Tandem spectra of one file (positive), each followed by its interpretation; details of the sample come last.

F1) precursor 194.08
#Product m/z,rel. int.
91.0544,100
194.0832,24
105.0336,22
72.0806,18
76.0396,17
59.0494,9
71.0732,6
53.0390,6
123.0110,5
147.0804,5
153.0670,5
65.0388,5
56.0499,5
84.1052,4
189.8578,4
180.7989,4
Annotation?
By mass alone: 91.0544 C7H7+, 76.0396 C2H6NO2+, 72.0806 C4H10N+, 59.0494 C3H7O+, 53.0390 C4H5+. Often a marker: 91.0544 (benzyl or tropylium); isomers are possible. Formula: undetermined. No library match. Eluted at 5.2 min.

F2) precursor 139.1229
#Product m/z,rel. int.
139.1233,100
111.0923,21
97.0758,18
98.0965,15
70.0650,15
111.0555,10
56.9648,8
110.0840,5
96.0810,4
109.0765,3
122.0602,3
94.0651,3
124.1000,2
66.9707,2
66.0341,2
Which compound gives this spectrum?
The ion at 70.0650 would be the monomer if this is a proton-bound dimer. By mass alone: 109.0765 C6H9N2+, 98.0965 C6H12N+, 97.0758 C5H9N2+, 96.0810 C6H10N+, 94.0651 C6H8N+, 70.0650 C4H8N+, 66.0341 C4H4N+. Often a marker: 70.0650 (proline immonium); isomers are possible. Formula: undetermined. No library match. Eluted at 5.4 min.

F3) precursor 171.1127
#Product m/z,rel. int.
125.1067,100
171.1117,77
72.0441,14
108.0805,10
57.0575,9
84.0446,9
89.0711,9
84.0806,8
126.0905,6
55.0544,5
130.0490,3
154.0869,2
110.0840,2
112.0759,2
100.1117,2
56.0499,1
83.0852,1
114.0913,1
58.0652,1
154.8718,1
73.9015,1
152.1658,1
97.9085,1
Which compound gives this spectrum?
By mass alone: 108.0805 C7H10N+, 89.0711 C3H9N2O+, 84.0806 C5H10N+, 84.0446 C4H6NO+, 72.0441 C3H6NO+, 55.0544 C4H7+. Formula: undetermined. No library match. Eluted at 5.3 min.

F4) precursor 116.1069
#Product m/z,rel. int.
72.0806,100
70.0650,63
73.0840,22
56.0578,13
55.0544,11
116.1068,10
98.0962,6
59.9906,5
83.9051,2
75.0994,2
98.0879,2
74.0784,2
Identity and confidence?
By mass alone: 98.0962 C6H12N+, 72.0806 C4H10N+, 70.0650 C4H8N+, 55.0544 C4H7+. Often a marker: 70.0650 (proline immonium); isomers are possible. Formula: undetermined. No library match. Eluted at 5.2 min.

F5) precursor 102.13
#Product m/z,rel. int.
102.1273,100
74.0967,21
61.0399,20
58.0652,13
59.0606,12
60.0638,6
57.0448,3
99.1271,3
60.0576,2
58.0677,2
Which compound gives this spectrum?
By mass alone: 74.0967 C4H12N+. Formula: undetermined. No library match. Eluted at 5.3 min.

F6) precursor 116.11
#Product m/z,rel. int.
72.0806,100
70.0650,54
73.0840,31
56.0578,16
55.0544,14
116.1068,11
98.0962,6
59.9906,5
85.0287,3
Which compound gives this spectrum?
Formula: undetermined. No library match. Eluted at 5.5 min.

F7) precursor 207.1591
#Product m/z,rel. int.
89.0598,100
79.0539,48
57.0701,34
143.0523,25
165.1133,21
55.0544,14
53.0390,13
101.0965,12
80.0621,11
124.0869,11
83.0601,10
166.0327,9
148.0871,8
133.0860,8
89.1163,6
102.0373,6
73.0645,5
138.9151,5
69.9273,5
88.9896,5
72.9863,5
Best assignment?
By mass alone: 165.1133 C8H13N4+, 148.0871 C8H10N3+, 133.0860 C6H13O3+, 124.0869 C6H10N3+, 101.0965 C6H13O+, 89.0598 C4H9O2+, 83.0601 C4H7N2+, 73.0645 C4H9O+, 57.0701 C4H9+. Often a marker: 89.0598 (polyethylene glycol unit); isomers are possible. Formula: undetermined. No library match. Eluted at 5.4 min.

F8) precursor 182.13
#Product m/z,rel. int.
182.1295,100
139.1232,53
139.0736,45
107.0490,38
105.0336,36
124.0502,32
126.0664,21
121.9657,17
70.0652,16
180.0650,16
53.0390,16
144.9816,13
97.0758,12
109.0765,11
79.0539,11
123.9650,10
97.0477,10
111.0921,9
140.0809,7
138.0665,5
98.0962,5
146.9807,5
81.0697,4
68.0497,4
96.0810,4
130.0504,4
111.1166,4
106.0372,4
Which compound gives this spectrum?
By mass alone: 139.1232 C8H15N2+, 138.0665 C6H8N3O+, 126.0664 C5H8N3O+, 124.0502 C5H6N3O+, 111.1166 C8H15+, 111.0921 C6H11N2+, 109.0765 C6H9N2+, 107.0490 C7H7O+, 98.0962 C6H12N+, 97.0758 C5H9N2+, 96.0810 C6H10N+, 81.0697 C6H9+, 79.0539 C6H7+, 70.0652 C4H8N+, 68.0497 C4H6N+, 53.0390 C4H5+. Often a marker: 70.0652 (proline immonium); isomers are possible. Formula: undetermined. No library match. Eluted at 5.2 min.

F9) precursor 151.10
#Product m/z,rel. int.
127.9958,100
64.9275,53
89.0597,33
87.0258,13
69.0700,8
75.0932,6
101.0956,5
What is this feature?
Formula: undetermined. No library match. Eluted at 5.2 min.

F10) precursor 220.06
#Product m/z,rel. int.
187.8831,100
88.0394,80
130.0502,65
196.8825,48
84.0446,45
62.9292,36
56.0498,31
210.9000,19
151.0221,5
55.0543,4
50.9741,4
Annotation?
By mass alone: 130.0502 C5H8NO3+, 88.0394 C3H6NO2+, 84.0446 C4H6NO+, 56.0498 C3H6N+. Often a marker: 84.0446 (glutamate or glutamine fragment); isomers are possible. Formula: undetermined. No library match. Eluted at 5.5 min.

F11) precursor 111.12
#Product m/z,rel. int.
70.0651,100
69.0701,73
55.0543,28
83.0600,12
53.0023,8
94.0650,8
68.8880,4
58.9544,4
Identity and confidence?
Formula: undetermined. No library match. Eluted at 5.4 min.

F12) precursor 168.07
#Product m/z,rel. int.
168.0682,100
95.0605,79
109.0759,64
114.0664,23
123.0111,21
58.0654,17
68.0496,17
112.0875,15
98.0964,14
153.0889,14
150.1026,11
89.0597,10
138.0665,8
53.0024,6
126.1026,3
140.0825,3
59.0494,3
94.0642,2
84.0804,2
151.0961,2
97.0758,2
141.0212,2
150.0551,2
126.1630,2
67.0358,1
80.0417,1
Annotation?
By mass alone: 109.0759 C6H9N2+, 95.0605 C5H7N2+, 89.0597 C4H9O2+, 58.0654 C3H8N+. Formula: undetermined. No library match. Eluted at 5.5 min.

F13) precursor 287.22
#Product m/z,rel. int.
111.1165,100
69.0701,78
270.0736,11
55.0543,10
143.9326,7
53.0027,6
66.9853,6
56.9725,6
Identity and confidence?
By mass alone: 111.1165 C8H15+, 69.0701 C5H9+, 55.0543 C4H7+. Formula: undetermined. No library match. Eluted at 5.5 min.

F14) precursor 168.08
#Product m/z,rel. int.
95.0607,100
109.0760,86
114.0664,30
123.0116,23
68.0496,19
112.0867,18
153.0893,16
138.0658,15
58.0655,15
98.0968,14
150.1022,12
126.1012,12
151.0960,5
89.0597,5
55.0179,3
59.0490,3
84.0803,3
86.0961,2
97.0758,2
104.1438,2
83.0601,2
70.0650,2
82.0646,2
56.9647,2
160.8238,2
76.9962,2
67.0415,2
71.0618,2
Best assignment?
By mass alone: 68.0496 C4H6N+, 58.0655 C3H8N+. Formula: undetermined. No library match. Eluted at 5.5 min.

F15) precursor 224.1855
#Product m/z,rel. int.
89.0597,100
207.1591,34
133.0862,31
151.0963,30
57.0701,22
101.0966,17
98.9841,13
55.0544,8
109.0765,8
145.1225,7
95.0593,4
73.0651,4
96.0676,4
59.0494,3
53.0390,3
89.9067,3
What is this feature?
By mass alone: 151.0963 C6H15O4+, 109.0765 C6H9N2+. Formula: undetermined. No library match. Eluted at 5.3 min.

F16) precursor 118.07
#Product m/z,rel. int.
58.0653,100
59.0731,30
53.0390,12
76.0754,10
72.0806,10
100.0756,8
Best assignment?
By mass alone: 72.0806 C4H10N+, 58.0653 C3H8N+. Formula: undetermined. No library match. Eluted at 5.2 min.

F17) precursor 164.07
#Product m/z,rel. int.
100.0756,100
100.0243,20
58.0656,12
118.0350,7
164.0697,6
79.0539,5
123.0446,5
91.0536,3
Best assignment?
By mass alone: 100.0756 C5H10NO+, 79.0539 C6H7+, 58.0656 C3H8N+. Formula: undetermined. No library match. Eluted at 5.3 min.

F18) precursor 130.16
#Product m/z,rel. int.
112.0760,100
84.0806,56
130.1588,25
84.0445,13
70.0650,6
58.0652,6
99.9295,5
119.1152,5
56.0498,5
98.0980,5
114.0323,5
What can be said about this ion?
By mass alone: 58.0652 C3H8N+. Formula: undetermined. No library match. Eluted at 5.4 min.

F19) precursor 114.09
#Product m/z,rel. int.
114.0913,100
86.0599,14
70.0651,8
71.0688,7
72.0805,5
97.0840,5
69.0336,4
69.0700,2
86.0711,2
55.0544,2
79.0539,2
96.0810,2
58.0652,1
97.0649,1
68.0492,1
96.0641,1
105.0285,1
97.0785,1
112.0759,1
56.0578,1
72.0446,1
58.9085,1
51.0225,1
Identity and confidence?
By mass alone: 112.0759 C6H10NO+, 97.0649 C6H9O+, 96.0810 C6H10N+, 86.0711 C3H8N3+, 86.0599 C4H8NO+, 72.0805 C4H10N+, 72.0446 C3H6NO+, 70.0651 C4H8N+, 69.0700 C5H9+, 69.0336 C4H5O+, 68.0492 C4H6N+, 58.0652 C3H8N+, 55.0544 C4H7+. Often a marker: 70.0651 (proline immonium); isomers are possible. Formula: undetermined. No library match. Eluted at 5.3 min.

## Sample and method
Sample origin: Homo sapiens
Acquired on: Q Exactive
Run details: extract: chloroform/methanol/water (1:3:1); method: pHILIC, Q Exactive, positive mode MS/MS; material: urine; smoking: NonSmoker; clinical group: resistant hypertension patients
Title: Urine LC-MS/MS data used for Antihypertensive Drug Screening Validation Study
